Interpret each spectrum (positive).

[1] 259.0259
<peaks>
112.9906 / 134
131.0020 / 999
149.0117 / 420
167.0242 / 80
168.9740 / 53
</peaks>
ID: Reads as metal adduct ion. Observed at 0.1 min.

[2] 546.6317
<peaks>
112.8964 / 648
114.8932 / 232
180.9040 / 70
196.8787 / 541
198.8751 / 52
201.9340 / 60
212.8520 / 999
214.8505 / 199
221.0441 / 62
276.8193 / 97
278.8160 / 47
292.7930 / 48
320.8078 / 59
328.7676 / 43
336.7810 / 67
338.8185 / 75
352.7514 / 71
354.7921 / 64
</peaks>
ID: Reads as inorganic or metal-containing ion. Observed at 0.2 min.

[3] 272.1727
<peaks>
70.0660 / 811 [C4H8N+]
98.0596 / 342 [C5H8NO+]
110.0723 / 165 [C5H8N3+]
112.0878 / 863 [C5H10N3+]
116.0710 / 999 [C5H10NO2+]
130.0975 / 139 [C5H12N3O+]
152.0569 / 125
157.1078 / 186 [C6H13N4O+]
158.0927 / 214 [C6H12N3O2+]
173.0922 / 166 [C7H13N2O3+]
175.1199 / 970 [C6H15N4O2+]
195.1145 / 422 [C10H15N2O2+]
196.0976 / 250
213.1239 / 433 [C10H17N2O3+]
238.1184 / 181
254.1625 / 153 [C11H20N5O2+]
255.1456 / 501 [C11H19N4O3+]
272.1727 / 645 [C11H22N5O3+ precursor]
</peaks>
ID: Likely Prolylarginine, N=C(N)NCCCC(NC(=O)C1CCCN1)C(=O)O or a close isomer (C11H21N5O3, [M+H]+). Likely class: Carboxylic acids and derivatives. Observed at 0.3 min.
Candidates for C11H21N5O3 [M+H]+, with the chance of each: NC(N)=NCCCC(N)C(=O)N1CCCC1C(=O)O: 0.21; Prolylarginine, N=C(N)NCCCC(NC(=O)C1CCCN1)C(=O)O: 0.06; none of these: 0.73

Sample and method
Organism or sample type: Homo sapiens
Mass spectrometer: maXis
Time: time point 2
Material: saliva
Treatment: after tooth brushing
Extract: methanol
Study: SEED - Saliva Metabolomics
Keywords: SEED, Saliva
